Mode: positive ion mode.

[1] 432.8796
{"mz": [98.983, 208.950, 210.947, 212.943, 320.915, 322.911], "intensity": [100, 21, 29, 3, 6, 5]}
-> Reads as inorganic or metal-containing ion. Estimated probability 0.80. Retention time: 5.2 min.

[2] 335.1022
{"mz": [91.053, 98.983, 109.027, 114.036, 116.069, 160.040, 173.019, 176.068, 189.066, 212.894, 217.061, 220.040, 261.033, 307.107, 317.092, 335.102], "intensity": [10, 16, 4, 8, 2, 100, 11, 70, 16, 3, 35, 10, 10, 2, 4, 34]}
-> Tentative formulas, best first: C11H19N4O6S+, score 0.16. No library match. Retention time: 2.7 min.

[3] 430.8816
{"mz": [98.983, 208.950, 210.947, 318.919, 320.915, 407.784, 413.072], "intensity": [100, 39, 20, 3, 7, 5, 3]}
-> Reads as inorganic or metal-containing ion. Estimated probability 0.80. Retention time: 4.5 min.

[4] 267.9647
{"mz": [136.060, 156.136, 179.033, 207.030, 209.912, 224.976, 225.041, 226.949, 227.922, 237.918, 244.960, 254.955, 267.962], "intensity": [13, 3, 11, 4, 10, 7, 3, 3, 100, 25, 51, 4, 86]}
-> Reads as inorganic or metal-containing ion. Estimated probability 0.80. Retention time: 3.9 min.

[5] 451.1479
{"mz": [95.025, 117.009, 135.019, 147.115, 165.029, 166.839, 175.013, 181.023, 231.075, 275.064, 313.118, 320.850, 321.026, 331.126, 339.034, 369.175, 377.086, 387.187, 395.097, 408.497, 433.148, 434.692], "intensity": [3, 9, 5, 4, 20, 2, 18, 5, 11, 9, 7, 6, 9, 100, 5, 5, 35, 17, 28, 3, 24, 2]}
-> Tentative formulas, best first: C22H24N2NaO7+, score 0.12. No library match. Retention time: 6.7 min.

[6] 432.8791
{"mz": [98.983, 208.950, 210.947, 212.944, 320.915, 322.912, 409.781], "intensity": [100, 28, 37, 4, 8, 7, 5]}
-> Reads as inorganic or metal-containing ion. Estimated probability 0.80. Retention time: 4.2 min.

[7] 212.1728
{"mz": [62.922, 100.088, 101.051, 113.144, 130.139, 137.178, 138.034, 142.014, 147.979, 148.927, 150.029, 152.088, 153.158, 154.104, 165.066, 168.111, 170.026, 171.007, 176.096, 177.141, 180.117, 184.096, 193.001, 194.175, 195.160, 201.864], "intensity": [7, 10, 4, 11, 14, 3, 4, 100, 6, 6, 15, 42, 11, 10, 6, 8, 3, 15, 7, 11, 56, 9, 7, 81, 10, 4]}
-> No confident formula. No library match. Retention time: 4.0 min.

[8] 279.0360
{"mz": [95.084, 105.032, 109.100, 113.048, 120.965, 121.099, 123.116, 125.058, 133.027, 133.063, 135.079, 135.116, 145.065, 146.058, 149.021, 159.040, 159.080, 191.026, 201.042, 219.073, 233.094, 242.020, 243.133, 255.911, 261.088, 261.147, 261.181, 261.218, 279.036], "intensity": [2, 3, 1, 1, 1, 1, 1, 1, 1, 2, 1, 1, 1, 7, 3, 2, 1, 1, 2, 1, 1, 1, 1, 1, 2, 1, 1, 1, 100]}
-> Tentative formulas, best first: C10H7N4O6+, score 0.19. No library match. Retention time: 5.6 min.

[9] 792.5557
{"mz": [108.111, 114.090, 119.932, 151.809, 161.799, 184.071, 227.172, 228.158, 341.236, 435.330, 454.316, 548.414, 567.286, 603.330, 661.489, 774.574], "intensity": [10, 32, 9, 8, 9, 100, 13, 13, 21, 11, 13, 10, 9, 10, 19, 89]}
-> Best ion formula, uncertain: C45H79NO8P+. Retention time: 2.9 min.

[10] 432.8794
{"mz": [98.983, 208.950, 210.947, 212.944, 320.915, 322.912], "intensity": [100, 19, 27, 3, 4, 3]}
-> Reads as inorganic or metal-containing ion. Estimated probability 0.80. Retention time: 6.3 min.

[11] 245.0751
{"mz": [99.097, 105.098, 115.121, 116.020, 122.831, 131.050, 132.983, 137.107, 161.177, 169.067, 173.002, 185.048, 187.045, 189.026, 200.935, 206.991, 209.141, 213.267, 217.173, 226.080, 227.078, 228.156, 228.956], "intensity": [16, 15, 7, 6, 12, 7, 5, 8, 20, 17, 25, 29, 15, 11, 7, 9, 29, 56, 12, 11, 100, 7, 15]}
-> No confident formula. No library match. Retention time: 5.6 min.

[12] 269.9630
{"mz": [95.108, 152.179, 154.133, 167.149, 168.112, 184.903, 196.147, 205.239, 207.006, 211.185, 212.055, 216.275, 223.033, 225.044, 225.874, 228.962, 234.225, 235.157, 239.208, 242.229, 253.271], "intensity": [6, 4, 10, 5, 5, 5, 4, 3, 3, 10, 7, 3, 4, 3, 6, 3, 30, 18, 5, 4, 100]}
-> Reads as inorganic or metal-containing ion. A better scan would help confirm this. Estimated probability 0.78. Retention time: 2.3 min.

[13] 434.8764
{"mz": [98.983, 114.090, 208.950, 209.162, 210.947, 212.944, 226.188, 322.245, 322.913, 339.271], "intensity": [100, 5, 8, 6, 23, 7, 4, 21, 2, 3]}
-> Reads as inorganic or metal-containing ion. Estimated probability 0.80. Retention time: 3.6 min.

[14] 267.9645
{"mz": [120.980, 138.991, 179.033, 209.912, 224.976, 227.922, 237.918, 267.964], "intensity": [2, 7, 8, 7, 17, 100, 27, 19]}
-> Reads as inorganic or metal-containing ion. Estimated probability 0.80. Retention time: 2.2 min.

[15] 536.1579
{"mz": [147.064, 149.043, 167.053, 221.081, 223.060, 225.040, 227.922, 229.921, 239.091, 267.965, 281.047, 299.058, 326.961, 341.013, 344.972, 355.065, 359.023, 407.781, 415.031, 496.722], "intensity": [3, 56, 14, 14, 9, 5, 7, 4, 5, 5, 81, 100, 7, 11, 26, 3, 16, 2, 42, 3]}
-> Reads as siloxane background ion. Estimated probability 0.95. Retention time: 4.1 min.

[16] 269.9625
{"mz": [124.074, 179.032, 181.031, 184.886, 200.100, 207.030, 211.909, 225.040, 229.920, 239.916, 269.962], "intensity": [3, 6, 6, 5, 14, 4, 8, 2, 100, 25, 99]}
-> Reads as inorganic or metal-containing ion. Estimated probability 0.80. Retention time: 4.4 min.

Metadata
Species: Homo sapiens
Instrument: LTQ Orbitrap Velos
Treatment: pandemic H1N1 influenza virus (Cal04)
Time: 7 h
Extract: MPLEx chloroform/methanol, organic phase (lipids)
Material: cultured lung cells, lipid extract
Strain: Calu-3
Method: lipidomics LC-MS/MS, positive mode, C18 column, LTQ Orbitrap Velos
Dataset: Human Calu-3 cell lipidome response to H1N1
